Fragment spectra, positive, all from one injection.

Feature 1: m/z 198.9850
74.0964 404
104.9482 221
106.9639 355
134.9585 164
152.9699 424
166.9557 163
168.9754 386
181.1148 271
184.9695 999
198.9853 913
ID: Likely inorganic or metal-containing ion. The spectrum may be mixed. Retention time: 5.5 min. CE 32.

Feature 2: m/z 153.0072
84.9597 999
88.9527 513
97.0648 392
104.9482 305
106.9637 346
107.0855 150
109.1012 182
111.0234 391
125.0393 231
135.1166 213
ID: Unassigned. The spectrum may be mixed. Retention time: 5.5 min. CE 32.

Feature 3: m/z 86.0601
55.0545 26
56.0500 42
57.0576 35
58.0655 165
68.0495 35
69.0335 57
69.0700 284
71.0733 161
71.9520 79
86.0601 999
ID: The ion is C4H8NO+. May be an in-source fragment. The spectrum may be mixed. Retention time: 5.5 min. CE 32.

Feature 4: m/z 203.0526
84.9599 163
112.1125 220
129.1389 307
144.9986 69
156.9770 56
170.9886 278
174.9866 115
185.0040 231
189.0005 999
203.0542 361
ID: Ion formula probably C6H12NaO6+. This spectrum alone may not be enough to confirm it. Much of the strong signal is not assigned to this ion. The spectrum may be mixed. Retention time: 5.5 min. CE 32.

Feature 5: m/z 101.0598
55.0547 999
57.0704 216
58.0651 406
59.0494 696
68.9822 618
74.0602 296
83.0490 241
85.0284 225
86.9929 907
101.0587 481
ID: Tentatively Acetylacetone, CC(=O)CC(C)=O (C5H8O2, [M+H]+). The spectrum may be mixed. Retention time: 5.5 min. CE 32.

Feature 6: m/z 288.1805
99.0443 999 C5H7O2+
147.0050 52
199.0964 273 C10H15O4+ (C4H11NO lost)
220.9312 53
242.9226 58
288.1809 572 precursor
ID: Ion formula probably C14H26NO5+. Retention time: 5.5 min. CE 32.

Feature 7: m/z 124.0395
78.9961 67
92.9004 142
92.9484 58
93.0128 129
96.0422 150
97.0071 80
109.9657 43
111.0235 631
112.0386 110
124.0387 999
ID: The ion is C6H6NO2+. May be an in-source fragment. The spectrum may be mixed. Retention time: 5.5 min. CE 32.

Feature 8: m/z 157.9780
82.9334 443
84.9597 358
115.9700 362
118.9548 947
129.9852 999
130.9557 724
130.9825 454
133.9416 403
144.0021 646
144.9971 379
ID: Likely inorganic or metal-containing ion. The spectrum may be mixed. Retention time: 5.5 min. CE 32.

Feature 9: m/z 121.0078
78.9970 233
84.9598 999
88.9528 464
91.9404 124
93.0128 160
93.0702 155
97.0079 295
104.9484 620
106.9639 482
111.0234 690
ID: Likely inorganic or metal-containing ion. The spectrum may be mixed. Retention time: 5.6 min. CE 32.

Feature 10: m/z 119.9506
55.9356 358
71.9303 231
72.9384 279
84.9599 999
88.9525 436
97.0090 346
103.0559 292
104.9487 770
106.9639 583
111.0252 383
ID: Likely inorganic or metal-containing ion. The spectrum may be mixed. Retention time: 5.5 min. CE 32.

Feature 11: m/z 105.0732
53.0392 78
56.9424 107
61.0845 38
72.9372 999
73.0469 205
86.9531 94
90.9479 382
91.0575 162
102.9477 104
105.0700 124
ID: Unknown. The spectrum may be mixed. Retention time: 5.5 min. CE 32.

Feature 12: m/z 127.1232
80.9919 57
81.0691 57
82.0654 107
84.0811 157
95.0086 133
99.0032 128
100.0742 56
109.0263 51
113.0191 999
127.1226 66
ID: By mass alone: 84.0811 C5H10N+, 82.0654 C5H8N+. The spectrum may be mixed. Retention time: 5.5 min. CE 32.

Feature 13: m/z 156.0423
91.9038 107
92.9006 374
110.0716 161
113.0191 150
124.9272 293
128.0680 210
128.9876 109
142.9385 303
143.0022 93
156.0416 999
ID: Ion formula probably C8H7NNaO+. May be an in-source fragment. Much of the strong signal is not assigned to this ion. The spectrum may be mixed. Retention time: 5.6 min. CE 32.

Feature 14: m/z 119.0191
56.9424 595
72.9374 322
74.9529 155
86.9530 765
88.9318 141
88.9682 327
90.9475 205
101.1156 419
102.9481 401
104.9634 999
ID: Likely inorganic or metal-containing ion. The spectrum may be mixed. Retention time: 5.5 min. CE 32.

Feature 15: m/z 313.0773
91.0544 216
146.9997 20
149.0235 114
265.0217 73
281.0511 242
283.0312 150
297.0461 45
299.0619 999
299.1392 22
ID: Neutral losses: CH4O to 281.0511. By mass alone: 91.0544 C7H7+. Retention time: 5.5 min. CE 32.

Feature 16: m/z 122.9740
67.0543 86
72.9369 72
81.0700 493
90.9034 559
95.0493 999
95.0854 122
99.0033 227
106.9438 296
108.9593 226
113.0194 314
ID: Not annotated. The spectrum may be mixed. Retention time: 5.5 min. CE 32.

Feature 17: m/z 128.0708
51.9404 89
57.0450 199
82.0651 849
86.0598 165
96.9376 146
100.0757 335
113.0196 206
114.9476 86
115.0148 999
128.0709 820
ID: The ion is C6H10NO2+. The spectrum may be mixed. Retention time: 5.5 min. CE 32.

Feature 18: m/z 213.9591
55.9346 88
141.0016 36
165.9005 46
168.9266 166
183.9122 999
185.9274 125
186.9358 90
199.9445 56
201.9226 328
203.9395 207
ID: Likely inorganic or metal-containing ion. Retention time: 5.5 min. CE 32.

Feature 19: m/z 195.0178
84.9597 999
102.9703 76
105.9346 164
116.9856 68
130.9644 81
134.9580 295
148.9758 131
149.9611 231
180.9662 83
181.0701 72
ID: Likely inorganic or metal-containing ion. The spectrum may be mixed. Retention time: 5.6 min. CE 32.

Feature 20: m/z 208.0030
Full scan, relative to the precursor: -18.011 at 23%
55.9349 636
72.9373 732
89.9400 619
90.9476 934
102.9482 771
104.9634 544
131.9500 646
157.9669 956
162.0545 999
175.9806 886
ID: Likely inorganic or metal-containing ion. Retention time: 5.5 min. CE 32.

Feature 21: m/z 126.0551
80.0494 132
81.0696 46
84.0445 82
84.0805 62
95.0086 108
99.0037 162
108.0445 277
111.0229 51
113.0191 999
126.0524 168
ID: Ion formula probably C6H8NO2+. Much of the strong signal is not assigned to this ion. The spectrum may be mixed. Retention time: 5.6 min. CE 32.

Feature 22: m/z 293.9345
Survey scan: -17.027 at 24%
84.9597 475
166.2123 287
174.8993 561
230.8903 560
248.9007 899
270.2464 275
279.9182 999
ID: Likely inorganic or metal-containing ion. Retention time: 5.5 min. CE 32.

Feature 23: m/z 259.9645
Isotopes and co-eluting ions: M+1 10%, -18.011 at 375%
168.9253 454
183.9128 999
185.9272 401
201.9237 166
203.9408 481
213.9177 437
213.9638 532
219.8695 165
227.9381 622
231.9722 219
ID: Likely inorganic or metal-containing ion. Retention time: 5.5 min. CE 32.

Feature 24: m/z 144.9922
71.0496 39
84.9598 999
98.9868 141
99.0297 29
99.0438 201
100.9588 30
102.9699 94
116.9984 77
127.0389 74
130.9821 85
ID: Likely inorganic or metal-containing ion. The spectrum may be mixed. Retention time: 5.6 min. CE 32.

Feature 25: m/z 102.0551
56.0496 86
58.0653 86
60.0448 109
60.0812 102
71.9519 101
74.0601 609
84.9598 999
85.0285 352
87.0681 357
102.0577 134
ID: Ion C4H8NO2+, likely [M+H]+ of C4H7NO2; structure open. The spectrum may be mixed. Retention time: 5.5 min. CE 32.

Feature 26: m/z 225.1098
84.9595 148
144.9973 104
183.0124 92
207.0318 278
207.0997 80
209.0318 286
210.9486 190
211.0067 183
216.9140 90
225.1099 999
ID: Ion formula probably C10H18NaO4+. This spectrum alone may not be enough to confirm it. The spectrum may be mixed. Retention time: 5.5 min. CE 32.

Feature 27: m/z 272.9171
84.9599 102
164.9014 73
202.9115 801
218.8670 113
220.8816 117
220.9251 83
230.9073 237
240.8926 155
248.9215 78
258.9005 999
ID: Likely inorganic or metal-containing ion. Retention time: 5.5 min. CE 32.

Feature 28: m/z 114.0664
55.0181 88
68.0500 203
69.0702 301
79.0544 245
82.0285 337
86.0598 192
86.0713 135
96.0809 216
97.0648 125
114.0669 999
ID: The ion is C4H8N3O+. The spectrum may be mixed. Retention time: 5.5 min. CE 32.

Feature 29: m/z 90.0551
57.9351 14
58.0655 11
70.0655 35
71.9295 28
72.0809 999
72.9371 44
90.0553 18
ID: Ion formula probably C3H8NO2+. Much of the strong signal is not assigned to this ion. The spectrum may be mixed. Retention time: 5.5 min. CE 32.

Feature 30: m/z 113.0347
67.0546 30
68.0501 20
69.0455 25 C3H5N2+ (CO2 lost)
70.0288 207 C3H4NO+ (HNCO lost)
82.0285 14
95.0248 24 C4H3N2O+ (H2O lost)
95.0489 21
96.0079 149 C4H2NO2+ (NH3 lost)
99.0038 27
113.0352 999 precursor
ID: Tentatively Uracil, O=c1cc[nH]c(=O)[nH]1 (C4H4N2O2, [M+H]+). The spectrum may be mixed. Retention time: 5.5 min. CE 32.
Chance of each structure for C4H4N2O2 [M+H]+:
- Uracil, O=c1cc[nH]c(=O)[nH]1, p=66%
- none of these, p=34%

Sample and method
Source: Homo sapiens
MS platform: Thermo Q Exactive HF-X Orbitrap
Study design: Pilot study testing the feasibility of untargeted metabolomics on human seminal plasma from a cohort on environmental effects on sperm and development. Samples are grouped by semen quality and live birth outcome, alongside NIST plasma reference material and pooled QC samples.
Material: NIST SRM 1950 blood plasma
Run type: standard
This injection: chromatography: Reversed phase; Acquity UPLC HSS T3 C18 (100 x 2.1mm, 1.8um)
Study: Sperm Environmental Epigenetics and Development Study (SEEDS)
